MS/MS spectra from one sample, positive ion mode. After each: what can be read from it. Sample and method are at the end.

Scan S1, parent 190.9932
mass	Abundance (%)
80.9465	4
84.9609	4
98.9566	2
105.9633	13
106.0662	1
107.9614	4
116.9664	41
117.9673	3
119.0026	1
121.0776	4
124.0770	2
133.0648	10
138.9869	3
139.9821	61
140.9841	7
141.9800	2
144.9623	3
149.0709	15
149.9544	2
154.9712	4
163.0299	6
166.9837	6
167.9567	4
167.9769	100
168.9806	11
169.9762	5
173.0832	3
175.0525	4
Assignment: Likely inorganic or metal-containing ion. Confidence 0.80. Elutes at 88 s.

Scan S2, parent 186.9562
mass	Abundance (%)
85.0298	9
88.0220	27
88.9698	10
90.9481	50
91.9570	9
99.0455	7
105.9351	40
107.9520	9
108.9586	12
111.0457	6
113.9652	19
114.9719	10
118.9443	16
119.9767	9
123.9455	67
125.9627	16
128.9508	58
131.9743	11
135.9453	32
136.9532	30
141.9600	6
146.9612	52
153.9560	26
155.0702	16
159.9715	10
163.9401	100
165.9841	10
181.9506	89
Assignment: Likely inorganic or metal-containing ion. Confidence 0.80. Elutes at 89 s.

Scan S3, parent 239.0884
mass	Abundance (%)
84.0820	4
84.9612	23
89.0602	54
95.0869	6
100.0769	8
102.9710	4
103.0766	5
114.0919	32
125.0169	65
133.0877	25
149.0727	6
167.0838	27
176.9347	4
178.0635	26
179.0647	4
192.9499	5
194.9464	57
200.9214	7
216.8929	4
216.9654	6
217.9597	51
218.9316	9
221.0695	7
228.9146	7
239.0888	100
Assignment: Best ion formula, uncertain: C10H16NaO5+. Another ion of the same compound would help confirm this. Some main peaks are unassigned, so the spectrum may be mixed. Elutes at 89 s.

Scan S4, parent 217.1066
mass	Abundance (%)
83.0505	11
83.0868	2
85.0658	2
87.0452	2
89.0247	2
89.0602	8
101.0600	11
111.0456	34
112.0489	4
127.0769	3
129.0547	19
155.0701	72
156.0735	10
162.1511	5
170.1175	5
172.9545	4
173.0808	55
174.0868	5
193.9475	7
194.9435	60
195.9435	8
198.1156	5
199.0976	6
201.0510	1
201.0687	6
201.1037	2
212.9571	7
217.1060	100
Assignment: [M+H]+ of C10H16O5; best candidate, uncertain: Lactone G (AA-DEG), O=C1CCCCC(=O)OCCOCCO1. This scan alone may not settle the call. Confidence 0.58. Elutes at 89 s.
Peaks: 83.0505 C5H7O+ | 89.0602 C4H9O2+ | 101.0600 C5H9O2+ | 111.0456 C6H7O2+ | 127.0769 C7H11O2+ | 129.0547 C6H9O3+ | 173.0808 C8H13O4+ | 199.0976 C10H15O4+ | 217.1060 C10H17O5+ (precursor)
Structure candidates for C10H16O5 [M+H]+, most likely first: Lactone G (AA-DEG), O=C1CCCCC(=O)OCCOCCO1 0.58 | other 0.42

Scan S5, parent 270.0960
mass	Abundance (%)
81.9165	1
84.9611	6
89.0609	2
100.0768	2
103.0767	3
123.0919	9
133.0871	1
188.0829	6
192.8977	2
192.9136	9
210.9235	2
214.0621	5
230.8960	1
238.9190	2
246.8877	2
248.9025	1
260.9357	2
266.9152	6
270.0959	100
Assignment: Low-mass fragments fit 123.0919 C7H11N2+, 103.0767 C5H11O2+, 89.0609 C4H9O2+. Elutes at 90 s.

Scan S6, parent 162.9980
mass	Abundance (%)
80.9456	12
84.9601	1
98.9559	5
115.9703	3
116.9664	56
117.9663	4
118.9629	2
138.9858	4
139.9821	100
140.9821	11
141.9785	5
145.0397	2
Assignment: Likely inorganic or metal-containing ion. Confidence 0.80. Elutes at 90 s.

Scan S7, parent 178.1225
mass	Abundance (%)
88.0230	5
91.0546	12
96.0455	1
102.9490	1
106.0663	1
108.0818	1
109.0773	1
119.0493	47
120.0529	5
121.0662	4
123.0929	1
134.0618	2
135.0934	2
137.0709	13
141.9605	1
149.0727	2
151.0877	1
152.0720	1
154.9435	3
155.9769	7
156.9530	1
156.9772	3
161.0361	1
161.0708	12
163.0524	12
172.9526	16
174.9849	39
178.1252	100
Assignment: Losses from the precursor: C3H9N to 119.0493. Low-mass fragments fit 121.0662 C8H9O+, 91.0546 C7H7+. Elutes at 90 s.

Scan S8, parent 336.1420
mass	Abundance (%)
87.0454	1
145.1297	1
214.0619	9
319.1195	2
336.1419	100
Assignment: Best ion formula, uncertain: C16H19N5NaO2+. This scan alone may not settle the call. Confidence 0.73. Elutes at 91 s.
Peaks: 87.0454 C4H7O2+ | 319.1195 C16H16N4NaO2+ | 336.1419 C16H19N5NaO2+ (precursor)

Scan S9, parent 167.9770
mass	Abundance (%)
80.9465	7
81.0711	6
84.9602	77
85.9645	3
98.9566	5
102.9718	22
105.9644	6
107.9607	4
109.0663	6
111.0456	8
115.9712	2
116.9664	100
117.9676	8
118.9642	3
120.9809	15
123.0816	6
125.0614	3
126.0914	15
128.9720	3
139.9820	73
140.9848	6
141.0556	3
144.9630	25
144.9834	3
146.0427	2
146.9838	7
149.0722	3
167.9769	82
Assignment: Likely inorganic or metal-containing ion. Confidence 0.80. Elutes at 92 s.

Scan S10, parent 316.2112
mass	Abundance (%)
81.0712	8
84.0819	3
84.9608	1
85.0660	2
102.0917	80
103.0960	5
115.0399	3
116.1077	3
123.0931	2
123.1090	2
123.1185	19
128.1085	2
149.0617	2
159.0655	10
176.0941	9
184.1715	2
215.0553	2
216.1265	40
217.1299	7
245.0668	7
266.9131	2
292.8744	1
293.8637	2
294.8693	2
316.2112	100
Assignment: [M+H]+ of C16H29NO5; best candidate, uncertain: COC(=O)CCC(=O)OCCN1C(C)(C)CC(O)CC1(C)C. Class: Fatty Acyls. Confidence 0.61. Elutes at 92 s.
Peaks: 81.0712 C6H9+ | 102.0917 C5H12NO+ | 116.1077 C6H14NO+ | 123.1185 C9H15+ | 159.0655 C7H11O4+ | 316.2112 C16H30NO5+ (precursor)
Structure candidates for C16H29NO5 [M+H]+, most likely first: COC(=O)CCC(=O)OCCN1C(C)(C)CC(O)CC1(C)C 0.61 | C=C(CC(=O)OC)OOCCN1C(C)(C)CC(O)CC1(C)C 0.07 | COC(=O)CCC(=O)OCCN1C(C)(C)CCC(O)C1(C)C 0.05 | other 0.27

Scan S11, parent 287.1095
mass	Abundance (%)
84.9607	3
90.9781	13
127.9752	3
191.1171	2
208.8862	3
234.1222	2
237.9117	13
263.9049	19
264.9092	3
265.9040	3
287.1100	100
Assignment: Likely inorganic or metal-containing ion. Confidence 0.80. Elutes at 93 s.

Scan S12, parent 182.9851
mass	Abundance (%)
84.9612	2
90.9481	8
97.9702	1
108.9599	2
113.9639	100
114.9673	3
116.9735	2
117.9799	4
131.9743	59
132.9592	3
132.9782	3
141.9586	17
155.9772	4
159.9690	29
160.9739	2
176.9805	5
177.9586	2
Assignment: Likely inorganic or metal-containing ion. Confidence 0.80. Elutes at 94 s.

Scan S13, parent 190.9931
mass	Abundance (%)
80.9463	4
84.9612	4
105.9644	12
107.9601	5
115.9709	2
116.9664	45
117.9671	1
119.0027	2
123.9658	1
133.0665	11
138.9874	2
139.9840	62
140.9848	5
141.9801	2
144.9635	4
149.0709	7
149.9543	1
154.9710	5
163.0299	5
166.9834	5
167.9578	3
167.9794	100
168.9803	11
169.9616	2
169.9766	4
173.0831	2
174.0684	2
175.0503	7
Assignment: Likely inorganic or metal-containing ion. Confidence 0.80. Elutes at 94 s.

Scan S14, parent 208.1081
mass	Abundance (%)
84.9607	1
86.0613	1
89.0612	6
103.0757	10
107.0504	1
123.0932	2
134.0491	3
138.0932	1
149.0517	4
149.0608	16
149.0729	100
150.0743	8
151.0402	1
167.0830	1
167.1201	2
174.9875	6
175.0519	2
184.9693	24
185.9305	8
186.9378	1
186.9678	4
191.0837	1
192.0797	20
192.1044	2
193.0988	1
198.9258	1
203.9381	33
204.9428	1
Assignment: Composition C10H14N3O2+; not identified further. This scan alone may not settle the call. Some main peaks are unassigned, so the spectrum may be mixed. Elutes at 94 s.

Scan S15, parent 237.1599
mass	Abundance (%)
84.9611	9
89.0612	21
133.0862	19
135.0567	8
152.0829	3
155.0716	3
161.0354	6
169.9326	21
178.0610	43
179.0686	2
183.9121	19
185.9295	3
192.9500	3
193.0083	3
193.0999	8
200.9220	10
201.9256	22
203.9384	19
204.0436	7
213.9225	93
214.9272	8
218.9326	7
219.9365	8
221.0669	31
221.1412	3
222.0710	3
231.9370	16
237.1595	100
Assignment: Best ion formula, uncertain: C13H21N2O2+. This spectrum alone may not be enough to confirm it. Some main peaks are unassigned, so the spectrum may be mixed. Elutes at 94 s.

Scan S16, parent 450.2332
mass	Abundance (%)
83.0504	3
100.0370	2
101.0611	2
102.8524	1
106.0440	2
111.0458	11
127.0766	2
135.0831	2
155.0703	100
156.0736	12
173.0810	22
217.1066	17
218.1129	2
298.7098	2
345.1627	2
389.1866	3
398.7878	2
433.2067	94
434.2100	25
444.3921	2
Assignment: [M+NH4]+ of C20H32O10, probably 1,4,7,14,17,20-hexaoxacyclohexacosane-8,13,21,26-tetrone, O=C1CCCCC(=O)OCCOCCOC(=O)CCCCC(=O)OCCOCCO1. Class: Carboxylic acids and derivatives. Confidence 0.73. Elutes at 95 s.
Peaks: 111.0458 C6H7O2+ | 173.0810 C8H13O4+ | 217.1066 C10H17O5+ | 433.2067 C20H33O10+
Structure candidates for C20H32O10 [M+NH4]+, most likely first: 1,4,7,14,17,20-hexaoxacyclohexacosane-8,13,21,26-tetrone, O=C1CCCCC(=O)OCCOCCOC(=O)CCCCC(=O)OCCOCCO1 0.73 | other 0.27

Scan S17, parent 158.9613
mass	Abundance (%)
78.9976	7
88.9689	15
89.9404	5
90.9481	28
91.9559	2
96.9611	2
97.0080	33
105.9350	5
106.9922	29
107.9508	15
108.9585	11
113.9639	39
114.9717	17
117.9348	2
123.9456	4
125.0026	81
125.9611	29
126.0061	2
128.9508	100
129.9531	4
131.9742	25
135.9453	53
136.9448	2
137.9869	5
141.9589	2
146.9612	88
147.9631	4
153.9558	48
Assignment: Likely inorganic or metal-containing ion. Confidence 0.80. Elutes at 95 s.

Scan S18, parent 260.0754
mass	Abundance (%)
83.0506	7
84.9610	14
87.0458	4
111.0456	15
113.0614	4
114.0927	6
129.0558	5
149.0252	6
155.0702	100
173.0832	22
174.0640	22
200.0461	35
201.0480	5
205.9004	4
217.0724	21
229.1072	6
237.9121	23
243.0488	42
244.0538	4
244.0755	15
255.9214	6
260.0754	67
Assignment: Likely formula C9H11N5O3 ([M+Na]+, ion C9H11N5NaO3+). This scan alone may not settle the call. Confidence 0.71. Elutes at 95 s.
Peaks: 83.0506 C5H7O+ | 87.0458 C4H7O2+ | 111.0456 C6H7O2+ | 113.0614 C6H9O2+ | 129.0558 C6H9O3+ | 173.0832 C9H9N4+ | 243.0488 C9H8N4NaO3+ | 260.0754 C9H11N5NaO3+ (precursor)

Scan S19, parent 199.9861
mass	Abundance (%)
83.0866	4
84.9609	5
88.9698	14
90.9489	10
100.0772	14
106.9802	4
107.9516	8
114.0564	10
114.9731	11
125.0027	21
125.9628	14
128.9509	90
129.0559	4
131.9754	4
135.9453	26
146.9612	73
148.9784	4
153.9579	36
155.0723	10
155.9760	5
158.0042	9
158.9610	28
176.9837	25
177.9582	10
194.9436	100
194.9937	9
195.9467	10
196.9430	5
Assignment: Likely inorganic or metal-containing ion. Confidence 0.80. Elutes at 95 s.

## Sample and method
Species: Homo sapiens
Instrument: Q Exactive
Study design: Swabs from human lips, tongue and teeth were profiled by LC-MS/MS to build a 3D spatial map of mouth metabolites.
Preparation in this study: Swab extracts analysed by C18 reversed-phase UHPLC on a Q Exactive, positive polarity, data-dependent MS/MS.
Material: mouth swab
Method: C18 RP-UHPLC, Q Exactive, positive mode
Title: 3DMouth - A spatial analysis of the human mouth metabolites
